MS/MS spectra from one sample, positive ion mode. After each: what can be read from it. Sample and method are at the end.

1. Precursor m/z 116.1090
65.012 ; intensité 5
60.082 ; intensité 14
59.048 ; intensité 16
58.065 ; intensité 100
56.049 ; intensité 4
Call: Fragments with one fitting formula: 60.082 C3H10N+. Observed at 0.3 min.

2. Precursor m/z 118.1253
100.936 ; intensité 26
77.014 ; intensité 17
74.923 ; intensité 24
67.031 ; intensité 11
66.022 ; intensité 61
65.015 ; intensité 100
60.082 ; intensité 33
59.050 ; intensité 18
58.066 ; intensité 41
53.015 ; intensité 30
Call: Fragments with one fitting formula: 60.082 C3H10N+, 59.050 C3H7O+. Observed at 0.3 min.

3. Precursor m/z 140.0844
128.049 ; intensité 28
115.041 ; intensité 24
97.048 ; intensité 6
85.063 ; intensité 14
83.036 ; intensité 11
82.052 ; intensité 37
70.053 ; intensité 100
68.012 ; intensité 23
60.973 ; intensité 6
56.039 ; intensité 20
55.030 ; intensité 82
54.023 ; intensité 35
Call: Fragments with one fitting formula: 55.030 C2H3N2+. Observed at 0.4 min.

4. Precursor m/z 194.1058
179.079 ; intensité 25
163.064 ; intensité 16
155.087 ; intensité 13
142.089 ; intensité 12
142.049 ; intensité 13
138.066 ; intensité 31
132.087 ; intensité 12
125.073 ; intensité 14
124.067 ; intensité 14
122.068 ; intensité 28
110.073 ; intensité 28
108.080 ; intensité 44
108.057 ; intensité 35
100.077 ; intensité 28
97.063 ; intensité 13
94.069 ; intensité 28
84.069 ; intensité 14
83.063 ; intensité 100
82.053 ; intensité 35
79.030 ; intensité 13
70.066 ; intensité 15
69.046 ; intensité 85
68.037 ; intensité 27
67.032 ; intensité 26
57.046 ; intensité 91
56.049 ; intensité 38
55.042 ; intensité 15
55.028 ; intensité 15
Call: Precursor loses CH5N to 163.064. Fragments with one fitting formula: 70.066 C4H8N+, 69.046 C3H5N2+, 56.049 C3H6N+. Observed at 0.4 min.

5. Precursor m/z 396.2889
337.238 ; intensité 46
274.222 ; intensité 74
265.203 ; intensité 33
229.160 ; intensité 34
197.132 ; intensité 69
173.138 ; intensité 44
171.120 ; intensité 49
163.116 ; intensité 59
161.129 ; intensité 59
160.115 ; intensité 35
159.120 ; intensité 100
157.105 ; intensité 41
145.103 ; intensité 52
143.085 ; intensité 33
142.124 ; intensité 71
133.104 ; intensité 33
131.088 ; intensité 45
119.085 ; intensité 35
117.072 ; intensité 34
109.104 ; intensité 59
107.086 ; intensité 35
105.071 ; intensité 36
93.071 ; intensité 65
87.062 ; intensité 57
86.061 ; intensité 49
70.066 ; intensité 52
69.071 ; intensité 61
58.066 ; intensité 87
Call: Fragments with one fitting formula: 173.138 C7H17N4O+, 107.086 C8H11+, 105.071 C8H9+, 93.071 C7H9+, 86.061 C4H8NO+, 70.066 C4H8N+, 69.071 C5H9+, 58.066 C3H8N+. Observed at 0.4 min.

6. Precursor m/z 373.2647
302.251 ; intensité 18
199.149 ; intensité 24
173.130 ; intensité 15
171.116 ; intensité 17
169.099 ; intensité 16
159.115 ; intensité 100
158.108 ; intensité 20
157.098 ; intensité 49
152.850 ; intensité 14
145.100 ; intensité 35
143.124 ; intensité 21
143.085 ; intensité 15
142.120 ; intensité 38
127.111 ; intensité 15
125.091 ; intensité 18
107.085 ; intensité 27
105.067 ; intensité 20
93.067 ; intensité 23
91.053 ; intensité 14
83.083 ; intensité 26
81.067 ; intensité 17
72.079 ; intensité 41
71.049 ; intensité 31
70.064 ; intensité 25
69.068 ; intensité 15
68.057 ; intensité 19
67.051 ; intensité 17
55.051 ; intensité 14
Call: Fragments with one fitting formula: 70.064 C4H8N+. Observed at 0.5 min.

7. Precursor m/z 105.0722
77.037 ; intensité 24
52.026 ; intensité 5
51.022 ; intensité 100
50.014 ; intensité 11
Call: Formula candidates: C5H13S+ (55% of fragment height). Observed at 0.6 min.

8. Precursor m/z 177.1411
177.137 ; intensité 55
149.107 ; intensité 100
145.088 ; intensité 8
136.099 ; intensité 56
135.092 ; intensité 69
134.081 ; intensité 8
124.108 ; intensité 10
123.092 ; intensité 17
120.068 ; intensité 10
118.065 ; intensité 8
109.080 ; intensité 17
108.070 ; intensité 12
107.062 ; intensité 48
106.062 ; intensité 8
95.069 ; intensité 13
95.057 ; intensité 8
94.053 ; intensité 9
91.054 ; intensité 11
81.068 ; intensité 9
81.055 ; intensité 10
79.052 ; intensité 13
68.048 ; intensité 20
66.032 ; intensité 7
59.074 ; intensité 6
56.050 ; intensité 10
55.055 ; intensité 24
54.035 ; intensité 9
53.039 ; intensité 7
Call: Precursor loses C5H8 to 109.080. Fragments with one fitting formula: 56.050 C3H6N+, 55.055 C4H7+, 53.039 C4H5+. Observed at 0.7 min.

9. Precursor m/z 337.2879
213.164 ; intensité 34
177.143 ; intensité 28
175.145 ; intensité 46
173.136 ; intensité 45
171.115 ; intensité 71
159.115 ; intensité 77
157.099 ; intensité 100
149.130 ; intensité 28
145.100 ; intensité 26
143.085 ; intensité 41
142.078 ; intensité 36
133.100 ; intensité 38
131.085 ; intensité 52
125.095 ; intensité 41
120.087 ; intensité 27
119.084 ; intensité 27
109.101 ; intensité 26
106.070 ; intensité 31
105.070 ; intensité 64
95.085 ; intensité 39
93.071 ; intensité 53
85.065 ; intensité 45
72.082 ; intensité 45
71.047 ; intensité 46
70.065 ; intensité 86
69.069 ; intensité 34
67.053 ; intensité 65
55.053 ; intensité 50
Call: Fragments with one fitting formula: 109.101 C8H13+, 105.070 C8H9+, 93.071 C7H9+, 70.065 C4H8N+, 69.069 C5H9+, 55.053 C4H7+. Observed at 0.7 min.

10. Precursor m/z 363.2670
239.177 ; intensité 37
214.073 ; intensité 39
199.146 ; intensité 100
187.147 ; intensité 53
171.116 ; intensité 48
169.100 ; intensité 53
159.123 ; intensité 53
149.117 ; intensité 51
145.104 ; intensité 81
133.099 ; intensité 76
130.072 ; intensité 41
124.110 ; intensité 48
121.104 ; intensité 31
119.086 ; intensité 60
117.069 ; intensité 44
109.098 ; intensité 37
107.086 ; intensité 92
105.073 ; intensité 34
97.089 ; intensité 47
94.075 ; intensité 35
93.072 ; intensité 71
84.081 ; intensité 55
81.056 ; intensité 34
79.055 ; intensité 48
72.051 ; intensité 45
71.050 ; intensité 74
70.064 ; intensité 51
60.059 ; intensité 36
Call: Fragments with one fitting formula: 149.117 C7H17O3+, 119.086 C9H11+, 107.086 C8H11+, 84.081 C5H10N+, 79.055 C6H7+, 70.064 C4H8N+. Observed at 0.8 min.

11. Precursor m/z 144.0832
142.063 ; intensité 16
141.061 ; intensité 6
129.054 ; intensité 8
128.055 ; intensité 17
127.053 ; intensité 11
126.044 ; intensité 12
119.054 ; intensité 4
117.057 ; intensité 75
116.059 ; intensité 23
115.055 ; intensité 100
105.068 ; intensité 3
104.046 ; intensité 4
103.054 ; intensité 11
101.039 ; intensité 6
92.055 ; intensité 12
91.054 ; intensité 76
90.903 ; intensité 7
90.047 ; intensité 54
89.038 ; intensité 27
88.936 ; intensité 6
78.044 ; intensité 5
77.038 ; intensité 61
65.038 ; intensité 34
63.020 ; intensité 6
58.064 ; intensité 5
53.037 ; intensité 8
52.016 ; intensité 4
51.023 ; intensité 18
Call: Fragments with one fitting formula: 115.055 C9H7+, 58.064 C3H8N+. Observed at 0.8 min.

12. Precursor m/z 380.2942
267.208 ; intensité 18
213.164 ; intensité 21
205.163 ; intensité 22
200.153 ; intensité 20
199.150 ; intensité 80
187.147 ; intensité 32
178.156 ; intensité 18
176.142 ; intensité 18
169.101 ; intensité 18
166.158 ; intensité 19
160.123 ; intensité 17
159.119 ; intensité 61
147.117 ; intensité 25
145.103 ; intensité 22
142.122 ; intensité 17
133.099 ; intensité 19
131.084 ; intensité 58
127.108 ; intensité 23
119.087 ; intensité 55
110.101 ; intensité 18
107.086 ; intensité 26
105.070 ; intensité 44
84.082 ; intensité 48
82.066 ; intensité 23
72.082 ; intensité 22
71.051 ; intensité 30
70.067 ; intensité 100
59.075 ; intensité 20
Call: Fragments with one fitting formula: 147.117 C11H15+, 107.086 C8H11+, 105.070 C8H9+, 84.082 C5H10N+, 82.066 C5H8N+, 70.067 C4H8N+. Observed at 0.8 min.

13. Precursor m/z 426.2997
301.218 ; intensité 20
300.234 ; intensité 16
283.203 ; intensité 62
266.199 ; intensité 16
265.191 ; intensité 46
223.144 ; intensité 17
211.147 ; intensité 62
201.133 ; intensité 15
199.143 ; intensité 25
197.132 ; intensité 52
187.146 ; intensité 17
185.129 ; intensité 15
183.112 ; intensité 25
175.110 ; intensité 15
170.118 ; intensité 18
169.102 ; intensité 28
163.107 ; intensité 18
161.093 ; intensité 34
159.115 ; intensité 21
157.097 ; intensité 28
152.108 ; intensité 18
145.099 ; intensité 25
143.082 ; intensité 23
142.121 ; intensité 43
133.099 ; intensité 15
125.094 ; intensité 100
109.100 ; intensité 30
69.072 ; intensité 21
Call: Best ion formula, uncertain: C27H40NO3+. Much of the strong signal is not assigned to this ion. Observed at 0.9 min.

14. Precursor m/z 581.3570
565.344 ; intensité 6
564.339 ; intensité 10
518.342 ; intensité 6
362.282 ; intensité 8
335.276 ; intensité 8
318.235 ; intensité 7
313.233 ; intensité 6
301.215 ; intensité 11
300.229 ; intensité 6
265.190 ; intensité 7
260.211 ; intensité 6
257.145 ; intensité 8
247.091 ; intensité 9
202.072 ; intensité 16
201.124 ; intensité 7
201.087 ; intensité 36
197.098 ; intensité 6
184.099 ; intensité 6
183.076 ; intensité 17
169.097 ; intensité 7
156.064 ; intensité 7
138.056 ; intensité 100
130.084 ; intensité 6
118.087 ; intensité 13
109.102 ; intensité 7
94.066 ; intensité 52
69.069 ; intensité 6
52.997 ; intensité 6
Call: Fragments with one fitting formula: 118.087 C5H12NO2+, 109.102 C8H13+, 94.066 C6H8N+, 69.069 C5H9+. Observed at 1.0 min.

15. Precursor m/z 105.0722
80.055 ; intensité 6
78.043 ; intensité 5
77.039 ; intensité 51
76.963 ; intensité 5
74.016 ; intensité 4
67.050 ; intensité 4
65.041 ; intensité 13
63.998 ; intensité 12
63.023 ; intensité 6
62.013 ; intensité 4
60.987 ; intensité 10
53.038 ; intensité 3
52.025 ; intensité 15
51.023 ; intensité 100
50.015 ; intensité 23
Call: No confident match or formula. Observed at 1.0 min.

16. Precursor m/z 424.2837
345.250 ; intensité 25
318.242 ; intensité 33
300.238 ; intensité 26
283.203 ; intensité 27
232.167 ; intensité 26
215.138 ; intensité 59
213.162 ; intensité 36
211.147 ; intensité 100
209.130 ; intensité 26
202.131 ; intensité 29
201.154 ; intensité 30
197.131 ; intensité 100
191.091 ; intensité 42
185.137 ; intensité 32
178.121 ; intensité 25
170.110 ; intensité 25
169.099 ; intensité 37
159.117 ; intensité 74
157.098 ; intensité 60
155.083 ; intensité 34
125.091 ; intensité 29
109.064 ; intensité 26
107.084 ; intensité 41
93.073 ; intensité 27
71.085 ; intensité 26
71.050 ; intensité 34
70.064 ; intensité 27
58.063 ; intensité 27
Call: Fragments with one fitting formula: 159.117 C12H15+, 71.085 C5H11+, 71.050 C4H7O+, 70.064 C4H8N+. Observed at 1.0 min.

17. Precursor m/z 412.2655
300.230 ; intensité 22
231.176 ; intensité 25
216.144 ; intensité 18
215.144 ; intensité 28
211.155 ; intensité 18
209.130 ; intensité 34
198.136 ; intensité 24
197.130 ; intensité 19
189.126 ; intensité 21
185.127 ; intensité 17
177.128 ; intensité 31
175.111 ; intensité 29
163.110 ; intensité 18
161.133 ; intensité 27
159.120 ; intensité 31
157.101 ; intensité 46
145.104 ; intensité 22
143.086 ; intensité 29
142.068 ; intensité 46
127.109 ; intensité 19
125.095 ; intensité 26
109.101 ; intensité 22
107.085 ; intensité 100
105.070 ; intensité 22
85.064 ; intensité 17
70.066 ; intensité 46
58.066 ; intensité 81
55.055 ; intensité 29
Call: Fragments with one fitting formula: 161.133 C12H17+, 143.086 C11H11+, 105.070 C8H9+, 70.066 C4H8N+, 58.066 C3H8N+, 55.055 C4H7+. Formula candidates: C26H38NOS+ (96% of fragment height). Observed at 1.0 min.

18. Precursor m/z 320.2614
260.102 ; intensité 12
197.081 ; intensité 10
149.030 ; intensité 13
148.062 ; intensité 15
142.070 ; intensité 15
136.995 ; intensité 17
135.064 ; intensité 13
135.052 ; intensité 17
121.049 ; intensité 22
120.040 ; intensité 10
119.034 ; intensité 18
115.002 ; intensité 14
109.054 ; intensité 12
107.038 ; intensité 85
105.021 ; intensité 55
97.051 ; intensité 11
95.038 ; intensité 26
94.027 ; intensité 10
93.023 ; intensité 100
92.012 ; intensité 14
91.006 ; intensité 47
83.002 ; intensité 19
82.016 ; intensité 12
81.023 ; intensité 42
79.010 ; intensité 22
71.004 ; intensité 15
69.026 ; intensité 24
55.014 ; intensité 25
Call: Fragments with one fitting formula: 115.002 C4H3O4+. Observed at 1.1 min.

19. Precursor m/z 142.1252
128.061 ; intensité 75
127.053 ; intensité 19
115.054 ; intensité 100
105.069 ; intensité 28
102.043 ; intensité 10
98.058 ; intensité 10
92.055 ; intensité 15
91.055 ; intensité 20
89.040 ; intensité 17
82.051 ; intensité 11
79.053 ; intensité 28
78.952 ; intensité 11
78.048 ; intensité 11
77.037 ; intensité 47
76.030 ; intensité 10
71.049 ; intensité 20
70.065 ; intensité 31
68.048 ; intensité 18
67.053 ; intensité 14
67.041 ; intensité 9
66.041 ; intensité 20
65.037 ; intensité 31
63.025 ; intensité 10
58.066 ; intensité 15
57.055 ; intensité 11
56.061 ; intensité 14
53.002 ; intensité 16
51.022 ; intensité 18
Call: Fragments with one fitting formula: 58.066 C3H8N+. Observed at 1.2 min.

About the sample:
Organism listed for the study: Marine sponges, algae and tunicates
Study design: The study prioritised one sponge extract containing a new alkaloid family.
Extract: n-BuOH partition of EtOH extract
Material: marine sponge n-BuOH extract
Method: UPLC-QTOF MS/MS, Agilent 6545
Study: Marine Specimens Lab
